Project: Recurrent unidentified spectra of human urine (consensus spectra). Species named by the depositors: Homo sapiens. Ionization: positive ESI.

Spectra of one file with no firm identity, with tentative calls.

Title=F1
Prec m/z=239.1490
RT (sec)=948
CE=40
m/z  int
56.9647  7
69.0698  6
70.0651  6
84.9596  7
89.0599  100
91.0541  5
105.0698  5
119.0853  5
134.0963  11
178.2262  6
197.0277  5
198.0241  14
[M+H]+ of C10H22O6; a weak lead is pentaethylene glycol, OCCOCCOCCOCCOCCO or something close to it. Estimated probability 0.57.
Peaks:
- m/z 69.0698 C5H9+
- m/z 89.0599 C4H9O2+
- m/z 91.0541 C7H7+
- m/z 105.0698 C8H9+
- m/z 119.0853 C9H11+
Structure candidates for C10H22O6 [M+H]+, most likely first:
- pentaethylene glycol, OCCOCCOCCOCCOCCO, p=43%
- other, p=57%

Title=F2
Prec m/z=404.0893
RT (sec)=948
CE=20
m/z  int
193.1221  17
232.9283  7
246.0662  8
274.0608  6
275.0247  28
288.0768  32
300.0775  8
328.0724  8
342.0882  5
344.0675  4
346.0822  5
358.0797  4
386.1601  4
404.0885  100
Losses from the precursor: C2H4O2 to 344.0675. No formula scored well. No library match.

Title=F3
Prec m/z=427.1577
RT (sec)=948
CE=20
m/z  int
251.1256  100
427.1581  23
Ion C18H28NaO10+, likely [M+Na]+ of C18H28O10; structure open. Estimated probability 0.90.
Peaks:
- m/z 251.1256 C12H20NaO4+
- m/z 427.1581 C18H28NaO10+ precursor

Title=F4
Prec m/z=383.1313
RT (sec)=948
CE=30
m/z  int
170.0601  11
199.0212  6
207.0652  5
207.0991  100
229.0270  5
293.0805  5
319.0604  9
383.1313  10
Ion C16H24NaO9+, likely [M+Na]+ of C16H24O9; structure open. Another ion of the same compound would help confirm this. Estimated probability 0.83.
Peaks:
- m/z 199.0212 C6H8NaO6+
- m/z 207.0652 C11H11O4+
- m/z 207.0991 C10H16NaO3+
- m/z 383.1313 C16H24NaO9+ precursor

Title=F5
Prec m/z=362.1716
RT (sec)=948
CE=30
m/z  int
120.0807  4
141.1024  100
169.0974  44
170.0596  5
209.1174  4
Ion C18H24N3O5+, likely [M+H]+ of C18H23N3O5; structure open. Estimated probability 0.73.
Peaks:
- m/z 120.0807 C8H10N+
- m/z 141.1024 C7H13N2O+
- m/z 169.0974 C8H13N2O2+
- m/z 170.0596 C11H8NO+
- m/z 209.1174 C12H17O3+
Structure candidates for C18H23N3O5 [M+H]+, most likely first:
- CC(C)C1N=C(O)C(CC(=O)NC(Cc2ccccc2)C(=O)O)N=C1O (in silico), p=14%
- other, p=86%

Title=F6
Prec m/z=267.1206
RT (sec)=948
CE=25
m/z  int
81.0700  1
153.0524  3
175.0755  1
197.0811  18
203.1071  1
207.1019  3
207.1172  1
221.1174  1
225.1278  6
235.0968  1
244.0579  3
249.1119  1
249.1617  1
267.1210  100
Ion formula probably C12H20NaO5+. This spectrum alone may not be enough to confirm it. Estimated probability 0.66.
Peaks:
- m/z 81.0700 C6H9+
- m/z 153.0524 C6H10NaO3+
- m/z 175.0755 C11H11O2+ (CH9NaO3 lost)
- m/z 197.0811 C10H13O4+ (C2H7NaO lost)
- m/z 207.1019 C12H15O3+ (H5NaO2 lost)
- m/z 267.1210 C12H20NaO5+ precursor

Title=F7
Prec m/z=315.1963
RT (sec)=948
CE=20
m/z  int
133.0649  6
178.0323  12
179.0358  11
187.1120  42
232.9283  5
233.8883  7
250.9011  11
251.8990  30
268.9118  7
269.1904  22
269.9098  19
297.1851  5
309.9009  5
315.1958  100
[M+H]+ of C20H26O3; a weak lead is CC(C)c1ccc2c(c1)C(=O)CC1C(C)(C(=O)O)CCCC21C or something close to it.

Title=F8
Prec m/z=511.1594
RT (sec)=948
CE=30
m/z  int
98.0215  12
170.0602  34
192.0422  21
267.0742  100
Ion formula probably C26H24N4NaO6+. Estimated probability 0.81.
Peaks:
- m/z 98.0215 C2H5NNaO2+
- m/z 170.0602 C11H8NO+
- m/z 192.0422 C11H7NNaO+
- m/z 267.0742 C13H12N2NaO3+

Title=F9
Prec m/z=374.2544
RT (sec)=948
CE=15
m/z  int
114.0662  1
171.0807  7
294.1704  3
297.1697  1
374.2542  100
Tentatively the lipid CAR 12:1;O2 (C19H35NO6, [M+H]+). This scan alone may not settle the call. Estimated probability 0.57.
Peaks:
- m/z 171.0807 C12H11O+
- m/z 294.1704 C16H24NO4+ (C3H12O2 lost)
- m/z 297.1697 C16H25O5+ (C3H11NO lost)
- m/z 374.2542 C19H36NO6+ precursor

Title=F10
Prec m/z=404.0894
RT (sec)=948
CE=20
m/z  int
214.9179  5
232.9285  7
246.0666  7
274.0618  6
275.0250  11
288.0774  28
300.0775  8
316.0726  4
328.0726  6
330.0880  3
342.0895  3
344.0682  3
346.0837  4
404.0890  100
Losses from the precursor: C2H4O2 to 344.0682, C2H2O3 to 330.0880. Ranked ion formulas (unconfirmed): C16H17F3N3O4S+ 0.83; C16H19N3NaO6S+ 0.10. Top candidate: [M+H]+ of C16H16F3N3O4S. Assuming C16H17F3N3O4S+: peaks explained: 346.0837 C14H15F3N3O2S+, 344.0682 C14H13F3N3O2S+, 342.0895 C15H15F3N3OS+, 330.0880 C14H15F3N3OS+, 328.0726 C14H13F3N3OS+, 246.0666 C15H8N3O+. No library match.

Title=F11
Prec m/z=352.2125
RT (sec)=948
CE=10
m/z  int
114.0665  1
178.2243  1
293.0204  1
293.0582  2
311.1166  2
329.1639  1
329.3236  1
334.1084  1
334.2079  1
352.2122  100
Ion formula probably C19H30NO5+. This scan alone may not settle the call.

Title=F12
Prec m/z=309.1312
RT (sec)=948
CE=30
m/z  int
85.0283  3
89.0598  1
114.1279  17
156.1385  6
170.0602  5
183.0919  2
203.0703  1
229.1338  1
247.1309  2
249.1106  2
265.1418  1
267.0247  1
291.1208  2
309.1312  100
Losses from the precursor: H2O to 291.1208. Fragments with one fitting formula: 156.1385 C9H18NO+, 114.1279 C7H16N+, 85.0283 C4H5O2+. No formula scored well. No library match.

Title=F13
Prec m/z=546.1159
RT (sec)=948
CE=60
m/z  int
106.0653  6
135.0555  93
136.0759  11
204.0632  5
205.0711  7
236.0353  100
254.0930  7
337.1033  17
[M+H]+ of C22H22F3N3O8S; a weak lead is Cc1c(OCC(F)(F)F)ccnc1CSc1nc2ccc(OC3OC(C(=O)O)C(O)C(O)C3O)cc2[nH]1 or something close to it. Estimated probability 0.50.
Peaks:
- m/z 106.0653 C7H8N+
- m/z 135.0555 C7H7N2O+
- m/z 136.0759 C8H10NO+
- m/z 205.0711 C8H13O6+
Structure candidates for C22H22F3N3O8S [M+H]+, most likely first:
- Cc1c(OCC(F)(F)F)ccnc1CSc1nc2ccc(OC3OC(C(=O)O)C(O)C(O)C3O)cc2[nH]1, p=41%
- Cc1c(OCC(F)(F)F)ccnc1CSc1nc2c(OC3OC(C(=O)O)C(O)C(O)C3O)cccc2[nH]1 (in silico), p=3%
- other, p=56%

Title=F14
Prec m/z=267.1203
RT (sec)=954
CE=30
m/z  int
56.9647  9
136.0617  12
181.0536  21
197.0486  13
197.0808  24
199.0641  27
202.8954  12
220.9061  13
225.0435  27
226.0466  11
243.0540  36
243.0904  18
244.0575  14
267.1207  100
Fragments with one fitting formula: 136.0617 C5H6N5+. Often a marker: 136.0617 (protonated adenine); isomers are possible. No formula scored well. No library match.

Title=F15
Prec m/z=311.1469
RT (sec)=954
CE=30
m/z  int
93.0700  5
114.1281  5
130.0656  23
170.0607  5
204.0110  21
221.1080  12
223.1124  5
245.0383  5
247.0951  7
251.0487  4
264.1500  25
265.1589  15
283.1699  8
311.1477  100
Fragments with one fitting formula: 130.0656 C9H8N+, 114.1281 C7H16N+, 93.0700 C7H9+. Often a marker: 130.0656 (indole methylene); isomers are possible. No formula scored well. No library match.
